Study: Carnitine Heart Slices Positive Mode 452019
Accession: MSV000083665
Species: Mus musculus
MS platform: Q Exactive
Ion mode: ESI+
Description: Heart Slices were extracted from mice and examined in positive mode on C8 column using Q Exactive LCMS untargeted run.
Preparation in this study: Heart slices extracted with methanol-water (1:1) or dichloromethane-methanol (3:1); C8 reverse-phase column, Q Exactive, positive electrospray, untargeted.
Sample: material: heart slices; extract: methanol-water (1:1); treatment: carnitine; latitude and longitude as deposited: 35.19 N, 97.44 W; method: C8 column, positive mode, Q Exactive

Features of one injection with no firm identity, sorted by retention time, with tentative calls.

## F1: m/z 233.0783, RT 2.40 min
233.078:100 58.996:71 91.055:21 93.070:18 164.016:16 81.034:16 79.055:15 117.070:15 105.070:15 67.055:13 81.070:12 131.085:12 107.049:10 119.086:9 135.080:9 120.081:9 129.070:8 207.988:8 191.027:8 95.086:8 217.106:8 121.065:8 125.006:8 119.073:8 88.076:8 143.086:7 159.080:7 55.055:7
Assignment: Small ions: 117.070 C9H9+, 93.070 C7H9+, 91.055 C7H7+, 81.034 C5H5O+, 79.055 C6H7+. Commonly read as 91.055 (benzyl or tropylium), though other structures fit. No formula scored well. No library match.

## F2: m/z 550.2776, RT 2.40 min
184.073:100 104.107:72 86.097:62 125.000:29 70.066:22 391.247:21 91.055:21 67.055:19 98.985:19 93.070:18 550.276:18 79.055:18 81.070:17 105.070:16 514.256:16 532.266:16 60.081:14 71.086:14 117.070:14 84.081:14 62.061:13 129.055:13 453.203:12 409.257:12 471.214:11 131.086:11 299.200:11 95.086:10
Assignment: Candidate ion formulas, none certain: C25H45NO10P+, score 0.74. If right, neutral C25H44NO10P, [M+H]+. Assuming C25H45NO10P+: fragment formulas: 184.073 C5H15NO4P+, 104.107 C5H14NO+, 86.097 C5H12N+. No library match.

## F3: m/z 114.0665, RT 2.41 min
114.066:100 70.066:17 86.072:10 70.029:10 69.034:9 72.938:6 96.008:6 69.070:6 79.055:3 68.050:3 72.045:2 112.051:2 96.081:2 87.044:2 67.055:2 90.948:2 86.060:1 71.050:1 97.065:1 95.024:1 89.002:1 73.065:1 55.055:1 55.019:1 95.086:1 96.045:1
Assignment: Neutral losses: CO to 86.072. Main product ions: 86.072 C3H8N3+, 72.045 C3H6NO+, 70.029 C3H4NO+, 55.019 C3H3O+. Ion C4H8N3O+, likely [M+H]+ of C4H7N3O; structure open.

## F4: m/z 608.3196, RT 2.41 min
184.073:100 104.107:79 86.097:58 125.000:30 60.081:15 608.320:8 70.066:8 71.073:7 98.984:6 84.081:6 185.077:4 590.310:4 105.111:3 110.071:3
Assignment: Candidate ion formulas, none certain: C28H51NO11P+, score 0.86. If right, neutral C28H50NO11P, [M+H]+. Assuming C28H51NO11P+: peaks explained: 184.073 C5H15NO4P+, 104.107 C5H14NO+. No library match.

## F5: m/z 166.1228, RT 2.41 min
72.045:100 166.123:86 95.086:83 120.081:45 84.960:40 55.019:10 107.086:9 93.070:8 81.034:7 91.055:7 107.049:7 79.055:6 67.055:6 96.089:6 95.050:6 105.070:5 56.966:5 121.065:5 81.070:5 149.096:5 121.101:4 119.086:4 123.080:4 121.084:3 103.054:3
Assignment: Neutral losses: C2H6O to 120.081. Fragment formulas: 120.081 C8H10N+, 95.086 C7H11+, 72.045 C3H6NO+. Best ion formula, uncertain: C10H16NO+.

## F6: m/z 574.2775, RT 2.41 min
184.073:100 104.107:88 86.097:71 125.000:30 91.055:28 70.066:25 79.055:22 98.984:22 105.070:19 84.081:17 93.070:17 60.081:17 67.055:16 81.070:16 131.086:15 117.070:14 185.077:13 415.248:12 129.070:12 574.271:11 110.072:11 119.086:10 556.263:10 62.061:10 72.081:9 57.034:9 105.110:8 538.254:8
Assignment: Small ions: 104.107 C5H14NO+, 91.055 C7H7+, 86.097 C5H12N+, 79.055 C6H7+, 70.066 C4H8N+. Commonly read as 104.107 (choline), 91.055 (benzyl or tropylium), 70.066 (proline immonium), though other structures fit. No formula scored well. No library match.

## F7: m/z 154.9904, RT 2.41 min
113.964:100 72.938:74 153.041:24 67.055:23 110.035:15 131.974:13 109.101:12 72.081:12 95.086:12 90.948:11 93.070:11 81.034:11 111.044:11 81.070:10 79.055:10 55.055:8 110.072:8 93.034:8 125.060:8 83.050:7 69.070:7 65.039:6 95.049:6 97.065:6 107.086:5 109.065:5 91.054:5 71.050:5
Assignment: Likely iron adduct ion: FeC4H7N2O+.

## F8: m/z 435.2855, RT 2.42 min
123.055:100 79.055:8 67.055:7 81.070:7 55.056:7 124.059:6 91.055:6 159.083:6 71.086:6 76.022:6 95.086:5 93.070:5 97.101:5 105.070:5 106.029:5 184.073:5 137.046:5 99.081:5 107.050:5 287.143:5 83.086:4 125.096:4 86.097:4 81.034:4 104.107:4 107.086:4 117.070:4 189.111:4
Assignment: Small ions: 91.055 C7H7+, 81.070 C6H9+, 79.055 C6H7+, 71.086 C5H11+, 67.055 C5H7+. No formula scored well. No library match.

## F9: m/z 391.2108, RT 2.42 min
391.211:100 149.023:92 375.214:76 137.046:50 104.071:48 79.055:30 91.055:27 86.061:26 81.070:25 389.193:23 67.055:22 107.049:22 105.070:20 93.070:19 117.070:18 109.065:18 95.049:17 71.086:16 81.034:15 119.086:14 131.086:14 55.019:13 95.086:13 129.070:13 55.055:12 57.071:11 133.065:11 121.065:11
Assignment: Main product ions: 149.023 C8H5O3+, 91.055 C7H7+, 81.070 C6H9+, 79.055 C6H7+. Best ion formula, uncertain: C22H31O6+.

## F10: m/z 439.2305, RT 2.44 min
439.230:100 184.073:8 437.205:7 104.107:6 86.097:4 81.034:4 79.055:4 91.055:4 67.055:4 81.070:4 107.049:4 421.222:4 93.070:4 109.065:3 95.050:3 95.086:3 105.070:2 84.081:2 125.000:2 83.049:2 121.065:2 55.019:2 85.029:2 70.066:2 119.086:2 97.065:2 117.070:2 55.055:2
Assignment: Neutral losses: H2O to 421.222. Small ions: 104.107 C5H14NO+, 91.055 C7H7+, 86.097 C5H12N+, 81.034 C5H5O+, 79.055 C6H7+. Commonly read as 104.107 (choline), 91.055 (benzyl or tropylium), though other structures fit. No formula scored well. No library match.

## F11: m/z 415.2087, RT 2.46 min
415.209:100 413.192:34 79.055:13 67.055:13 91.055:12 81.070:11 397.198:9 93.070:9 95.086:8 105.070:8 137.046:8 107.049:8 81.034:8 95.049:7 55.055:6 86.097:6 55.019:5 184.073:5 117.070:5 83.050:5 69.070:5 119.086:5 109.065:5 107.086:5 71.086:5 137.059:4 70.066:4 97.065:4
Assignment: Small ions: 93.070 C7H9+, 91.055 C7H7+, 81.070 C6H9+, 79.055 C6H7+, 67.055 C5H7+. Commonly read as 91.055 (benzyl or tropylium), though other structures fit. No formula scored well. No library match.

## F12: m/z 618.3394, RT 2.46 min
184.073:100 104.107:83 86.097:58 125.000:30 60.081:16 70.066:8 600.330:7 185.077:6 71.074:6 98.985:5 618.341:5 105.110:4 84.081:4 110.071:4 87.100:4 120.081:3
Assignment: Assigned ions: 184.073 C5H15NO4P+, 104.107 C5H14NO+, 86.097 C5H12N+. Ion C30H53NO10P+, likely [M+H]+ of C30H52NO10P; structure open. Class: Glycerophospholipids.

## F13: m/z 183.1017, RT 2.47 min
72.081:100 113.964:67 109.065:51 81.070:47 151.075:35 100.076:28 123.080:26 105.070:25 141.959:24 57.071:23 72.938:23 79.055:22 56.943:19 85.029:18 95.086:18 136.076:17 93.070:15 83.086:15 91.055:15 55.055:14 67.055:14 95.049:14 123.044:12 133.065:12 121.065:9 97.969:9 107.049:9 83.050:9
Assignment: Neutral losses: CH4O to 151.075, C2H4O2 to 123.080. Ion C10H15O3+, likely [M+H]+ of C10H14O3; structure open.

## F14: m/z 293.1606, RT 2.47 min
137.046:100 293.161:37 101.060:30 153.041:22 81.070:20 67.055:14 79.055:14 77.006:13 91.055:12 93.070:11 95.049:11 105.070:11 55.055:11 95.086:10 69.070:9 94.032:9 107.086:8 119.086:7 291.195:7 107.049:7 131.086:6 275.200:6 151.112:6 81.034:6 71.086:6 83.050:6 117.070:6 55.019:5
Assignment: Small ions: 101.060 C5H9O2+, 91.055 C7H7+, 81.070 C6H9+, 79.055 C6H7+, 67.055 C5H7+. Candidate ion formulas, none certain: C14H29O2S2+, score 0.38; C14H21N4O3+, score 0.16. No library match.

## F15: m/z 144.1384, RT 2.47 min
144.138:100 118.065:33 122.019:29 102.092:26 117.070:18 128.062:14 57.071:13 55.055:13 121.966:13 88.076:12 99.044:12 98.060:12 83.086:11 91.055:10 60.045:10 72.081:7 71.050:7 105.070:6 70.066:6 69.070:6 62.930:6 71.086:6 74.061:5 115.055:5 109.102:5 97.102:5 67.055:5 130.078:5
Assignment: Neutral losses: H2O + NH3 to 109.102, C3H6 to 102.092, C4H8 to 88.076. Ion formula C8H18NO+; adduct and structure open. This scan alone may not settle the call.

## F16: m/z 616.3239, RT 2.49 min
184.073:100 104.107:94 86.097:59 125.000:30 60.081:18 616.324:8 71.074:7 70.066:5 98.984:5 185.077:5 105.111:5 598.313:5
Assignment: Peaks explained: 184.073 C5H15NO4P+, 104.107 C5H14NO+. A weak lead: LPC 22:6;O3, C30H50NO10P, [M+H]+.

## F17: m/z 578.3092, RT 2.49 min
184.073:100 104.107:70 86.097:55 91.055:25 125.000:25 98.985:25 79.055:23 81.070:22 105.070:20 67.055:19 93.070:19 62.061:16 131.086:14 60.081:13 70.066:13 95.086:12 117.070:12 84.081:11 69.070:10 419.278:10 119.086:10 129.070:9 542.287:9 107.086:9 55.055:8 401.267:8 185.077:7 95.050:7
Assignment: Small ions: 104.107 C5H14NO+, 91.055 C7H7+, 86.097 C5H12N+, 81.070 C6H9+, 79.055 C6H7+. Commonly read as 104.107 (choline), 91.055 (benzyl or tropylium), though other structures fit. Candidate ion formulas, none certain: C27H49NO10P+, score 0.34. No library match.

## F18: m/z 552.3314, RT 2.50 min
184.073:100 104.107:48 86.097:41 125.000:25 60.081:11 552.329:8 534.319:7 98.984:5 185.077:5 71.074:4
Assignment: Fragments: 184.073 C5H15NO4P+, 104.107 C5H14NO+, 86.097 C5H12N+. A weak lead: LPC 18:2;O2, C26H50NO9P, [M+H]+.

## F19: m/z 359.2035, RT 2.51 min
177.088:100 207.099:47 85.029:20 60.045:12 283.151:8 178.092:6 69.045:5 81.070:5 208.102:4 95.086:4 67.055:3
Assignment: Ion formula C14H27N6O5+; adduct and structure open. Class: Organonitrogen compounds. This scan alone may not settle the call.
